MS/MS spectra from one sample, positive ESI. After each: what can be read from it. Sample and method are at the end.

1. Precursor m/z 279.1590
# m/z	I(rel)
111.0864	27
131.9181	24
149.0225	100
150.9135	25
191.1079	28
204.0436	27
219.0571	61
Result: Ion C16H23O4+, likely [M+H]+ of C16H22O4; structure open. It comes off at 0.1 min.

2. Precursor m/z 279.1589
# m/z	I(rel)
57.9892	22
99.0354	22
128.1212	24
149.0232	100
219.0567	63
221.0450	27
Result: Ion C16H23O4+, likely [M+H]+ of C16H22O4; structure open. It comes off at 0.1 min.

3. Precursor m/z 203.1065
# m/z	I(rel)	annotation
133.0998	3
143.0842	3
147.0793	4	C10H11O+ loss of C3H4O
157.0995	6
161.0959	90	C11H13O+ loss of C2H2O
175.0740	4
175.1114	22	C12H15O+ loss of CO
185.0951	3
203.1048	100	C13H15O2+ (precursor)
Result: The ion is C13H15O2+. A better scan would help confirm this. It comes off at 0.1 min.

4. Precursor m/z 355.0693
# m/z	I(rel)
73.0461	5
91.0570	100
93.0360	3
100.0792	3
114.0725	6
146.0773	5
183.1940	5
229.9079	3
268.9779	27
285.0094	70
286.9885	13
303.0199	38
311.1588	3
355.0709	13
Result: Reads as siloxane background ion. It comes off at 0.2 min.

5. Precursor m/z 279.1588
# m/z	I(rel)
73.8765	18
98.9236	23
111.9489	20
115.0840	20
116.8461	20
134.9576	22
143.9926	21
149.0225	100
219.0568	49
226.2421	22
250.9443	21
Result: Ion C16H23O4+, likely [M+H]+ of C16H22O4; structure open. It comes off at 0.2 min.

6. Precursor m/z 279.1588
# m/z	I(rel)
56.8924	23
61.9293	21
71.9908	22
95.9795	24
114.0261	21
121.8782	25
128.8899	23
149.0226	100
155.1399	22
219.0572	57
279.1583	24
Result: Best ion formula, uncertain: C16H23O4+. It comes off at 0.3 min.

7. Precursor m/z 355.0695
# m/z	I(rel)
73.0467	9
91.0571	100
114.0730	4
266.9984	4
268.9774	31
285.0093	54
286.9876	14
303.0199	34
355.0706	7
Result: Reads as siloxane background ion. It comes off at 0.3 min.

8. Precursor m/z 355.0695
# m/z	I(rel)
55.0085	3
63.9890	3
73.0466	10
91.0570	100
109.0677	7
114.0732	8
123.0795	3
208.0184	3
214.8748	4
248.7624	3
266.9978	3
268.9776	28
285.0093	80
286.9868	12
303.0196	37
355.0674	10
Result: Reads as siloxane background ion. It comes off at 0.3 min.

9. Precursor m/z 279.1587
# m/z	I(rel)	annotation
59.9747	21
68.9611	22
85.0656	22	C5H9O+ loss of C11H14O3
149.0223	100	C8H5O3+ loss of C8H18O
219.0564	56
Result: Ion C16H23O4+, likely [M+H]+ of C16H22O4; structure open. Class: Benzene and substituted derivatives. It comes off at 0.4 min.
Structure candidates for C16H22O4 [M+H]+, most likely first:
- 0.14 Diisobutyl phthalate, CC(C)COC(=O)c1ccccc1C(=O)OCC(C)C
- 0.03 Octyl hydrogen phthalate, CCCCCCCCOC(=O)c1ccccc1C(=O)O
- 0.83 other

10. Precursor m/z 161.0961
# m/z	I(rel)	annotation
52.0223	1
70.1003	1
91.0532	1	C7H7+ loss of C4H6O
99.8796	1
105.0323	1	C7H5O+ loss of C4H8
105.0696	9	C8H9+ loss of C3H4O
117.0689	2	C9H9+ loss of C2H4O
119.0844	2	C9H11+ loss of C2H2O
120.0555	4
121.0633	2
124.8968	1
131.0847	1	C10H11+ loss of CH2O
133.0641	4	C9H9O+ loss of C2H4
133.1010	13	C10H13+ loss of CO
143.0842	2
146.0721	4	C10H10O+•
150.9945	1
161.0958	100	C11H13O+ (precursor)
Result: The ion is C11H13O+. A better scan would help confirm this. It comes off at 0.4 min.
Structure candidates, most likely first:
- 0.04 2,8-dimethyl-3,4-dihydro-2H-chromen-4-ol, Cc1cccc2c1OC(C)CC2O as [M+H-H2O]+
- 0.03 2,6-dimethyl-2H-chromene, Cc1ccc2c(c1)C=CC(C)O2 as [M+H]+
- 0.03 2,7-dimethyl-2H-chromene, Cc1ccc2c(c1)OC(C)C=C2 as [M+H]+
- 0.03 Cc1ccc2c(c1)C(O)C(C)CO2 as [M+H-H2O]+ (in silico)
- 0.87 other

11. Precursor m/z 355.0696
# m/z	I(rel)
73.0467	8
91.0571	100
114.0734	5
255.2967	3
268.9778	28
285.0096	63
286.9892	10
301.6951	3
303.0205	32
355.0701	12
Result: Reads as siloxane background ion. It comes off at 0.5 min.

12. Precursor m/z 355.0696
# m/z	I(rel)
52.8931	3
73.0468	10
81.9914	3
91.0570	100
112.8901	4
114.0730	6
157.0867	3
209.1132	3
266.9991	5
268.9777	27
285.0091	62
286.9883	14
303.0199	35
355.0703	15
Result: Reads as siloxane background ion. It comes off at 0.5 min.

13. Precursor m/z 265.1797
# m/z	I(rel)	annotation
57.0698	3	C4H9+
89.0467	3
125.0346	3
141.8618	3
149.0232	5
149.0960	6	C10H13O+ loss of C6H12O2
153.0547	3	C8H9O3+ loss of C8H16
163.1115	4	C11H15O+ loss of C5H10O2
168.9001	4
173.1327	3	C13H17+ loss of C3H8O3
191.1057	7	C12H15O2+ loss of C4H10O
205.1586	4	C14H21O+ loss of C2H4O2
209.1162	14	C12H17O3+ loss of C4H8
219.1379	5	C14H19O2+ loss of C2H6O
247.1327	7
265.1795	100	C16H25O3+ (precursor)
Result: Best ion formula, uncertain: C16H25O3+. It comes off at 0.5 min.
Structure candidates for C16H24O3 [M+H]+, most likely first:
- 0.12 CCC=CCC1C(=O)C=CC1CC(=O)OC(C)CC
- 0.06 3-(5-tert-butyl-2-ethoxy-3-methylphenyl)propanoic acid, CCOc1c(C)cc(C(C)(C)C)cc1CCC(=O)O
- 0.05 CCC=CCC1C(=O)C=CC1CC(=O)OCCCC
- 0.77 other

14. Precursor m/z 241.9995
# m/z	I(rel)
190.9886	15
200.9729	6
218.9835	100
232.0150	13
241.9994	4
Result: Reads as inorganic or metal-containing ion. It comes off at 0.7 min.

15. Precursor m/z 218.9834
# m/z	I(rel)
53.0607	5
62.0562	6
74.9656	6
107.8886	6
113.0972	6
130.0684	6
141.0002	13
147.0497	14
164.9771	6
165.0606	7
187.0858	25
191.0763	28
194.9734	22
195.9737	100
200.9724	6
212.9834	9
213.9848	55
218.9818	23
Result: Reads as inorganic or metal-containing ion. It comes off at 0.7 min.

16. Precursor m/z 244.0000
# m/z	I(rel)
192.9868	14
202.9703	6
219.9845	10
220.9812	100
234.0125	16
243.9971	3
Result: Reads as inorganic or metal-containing ion. It comes off at 0.7 min.

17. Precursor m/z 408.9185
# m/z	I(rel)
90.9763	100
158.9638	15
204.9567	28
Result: Reads as inorganic or metal-containing ion. It comes off at 0.7 min.

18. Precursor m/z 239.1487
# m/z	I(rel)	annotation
89.0594	100	C4H9O2+ loss of C6H14O4
107.0695	6	C4H11O3+ loss of C6H12O3
128.9503	4
133.0857	36	C6H13O3+ loss of C4H10O3
146.9604	5
179.1061	4
193.0840	3
193.1212	3
211.1105	4
221.0956	3
Result: [M+H]+ of C10H22O6; a weak lead is pentaethylene glycol, OCCOCCOCCOCCOCCO or something close to it. A better scan would help confirm this. It comes off at 1.0 min.
Structure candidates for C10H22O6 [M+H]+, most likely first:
- 0.38 pentaethylene glycol, OCCOCCOCCOCCOCCO
- 0.03 2-[2-[1-[2-(2-hydroxyethoxy)ethoxy]ethoxy]ethoxy]ethanol, CC(OCCOCCO)OCCOCCO
- 0.59 other

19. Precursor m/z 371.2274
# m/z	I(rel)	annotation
67.9861	6
89.0594	100	C4H9O2+
91.0563	8
104.0648	6
107.0693	7	C4H11O3+
132.9792	5
133.0857	41	C6H13O3+
225.2806	5
229.0444	6
270.2811	6
279.0391	5
285.0072	6
301.2773	5
337.0356	6
357.1342	6
Result: [M+H]+ of C16H34O9, probably Octaethylene glycol, OCCOCCOCCOCCOCCOCCOCCOCCO. A better scan would help confirm this. It comes off at 1.0 min.
Structure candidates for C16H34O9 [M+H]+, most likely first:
- 0.81 Octaethylene glycol, OCCOCCOCCOCCOCCOCCOCCOCCO
- 0.19 other

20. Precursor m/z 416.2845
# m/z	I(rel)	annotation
87.0435	5	C4H7O2+
89.0594	100	C4H9O2+
90.0624	3
107.0698	9	C4H11O3+
133.0857	77	C6H13O3+
177.1120	12	C8H17O4+
Result: Ion C18H42NO9+, likely [M+NH4]+ of C18H38O9; structure open. Class: Organooxygen compounds. It comes off at 1.2 min.
Structure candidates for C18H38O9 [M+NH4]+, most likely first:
- 0.41 3,6,9,12,15,18,21,24-octaoxahexacosan-1-ol, CCOCCOCCOCCOCCOCCOCCOCCOCCO
- 0.59 other

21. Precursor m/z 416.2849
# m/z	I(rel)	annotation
87.0440	6	C4H7O2+
89.0594	100	C4H9O2+
90.0630	3
107.0702	6	C4H11O3+
133.0857	82	C6H13O3+
177.1122	11	C8H17O4+
Result: Ion C18H42NO9+, likely [M+NH4]+ of C18H38O9; structure open. Class: Organooxygen compounds. It comes off at 1.3 min.
Structure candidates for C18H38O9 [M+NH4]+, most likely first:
- 0.41 3,6,9,12,15,18,21,24-octaoxahexacosan-1-ol, CCOCCOCCOCCOCCOCCOCCOCCOCCO
- 0.59 other

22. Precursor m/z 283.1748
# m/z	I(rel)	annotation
89.0594	100	C4H9O2+ loss of C8H18O5
107.0701	7	C4H11O3+ loss of C8H16O4
110.0706	3
123.0787	7
124.0874	5
133.0858	36	C6H13O3+ loss of C6H14O4
177.1115	3
237.1237	3
265.1197	6
Result: [M+H]+ of C12H26O7; probably Hexaethylene glycol, OCCOCCOCCOCCOCCOCCO or a near isomer. Class: Organooxygen compounds. It comes off at 1.3 min.
Structure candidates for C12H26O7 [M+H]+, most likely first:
- 0.41 Hexaethylene glycol, OCCOCCOCCOCCOCCOCCO
- 0.59 other

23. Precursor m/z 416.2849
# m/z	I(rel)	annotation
87.0435	4
89.0594	100	C4H9O2+
90.0627	5
107.0696	5	C4H11O3+
133.0857	79	C6H13O3+
177.1122	11	C8H17O4+
335.1145	3
Result: Ion C18H42NO9+, likely [M+NH4]+ of C18H38O9; structure open. Class: Organooxygen compounds. It comes off at 1.3 min.
Structure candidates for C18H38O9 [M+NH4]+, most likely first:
- 0.41 3,6,9,12,15,18,21,24-octaoxahexacosan-1-ol, CCOCCOCCOCCOCCOCCOCCOCCOCCO
- 0.59 other

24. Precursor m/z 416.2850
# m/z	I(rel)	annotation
87.0436	4	C4H7O2+
89.0594	100	C4H9O2+
107.0700	9	C4H11O3+
133.0858	87	C6H13O3+
177.1118	12	C8H17O4+
398.1278	4
Result: Ion C18H42NO9+, likely [M+NH4]+ of C18H38O9; structure open. Class: Organooxygen compounds. It comes off at 1.4 min.
Structure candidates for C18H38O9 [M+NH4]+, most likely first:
- 0.41 3,6,9,12,15,18,21,24-octaoxahexacosan-1-ol, CCOCCOCCOCCOCCOCCOCCOCCOCCO
- 0.59 other

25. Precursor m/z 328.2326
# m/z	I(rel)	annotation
89.0593	100	C4H9O2+
90.0626	16
97.1084	5
133.0857	70	C6H13O3+ loss of C8H21NO4
134.0886	5
154.0498	4
177.1116	11	C8H17O4+ loss of C6H17NO3
216.1575	4
224.1260	4
255.0819	4
264.0863	8
283.1771	5
292.1173	6
310.0922	11
310.1285	10
Result: Tentatively CCOCCOCCOCCOCCOCCOCCO (C14H30O7, [M+NH4]+). Class: Organooxygen compounds. A better scan would help confirm this. It comes off at 1.5 min.
Structure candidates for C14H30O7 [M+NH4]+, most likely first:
- 0.53 CCOCCOCCOCCOCCOCCOCCO
- 0.47 other

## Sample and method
Source given for the study: environmental samples
Instrument: Q Exactive
Preparation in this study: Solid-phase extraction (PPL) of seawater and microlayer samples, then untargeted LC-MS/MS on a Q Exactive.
Setting: seaspray mesocosm
Material: dissolved organic matter
Extract: solid-phase extraction (PPL)
Data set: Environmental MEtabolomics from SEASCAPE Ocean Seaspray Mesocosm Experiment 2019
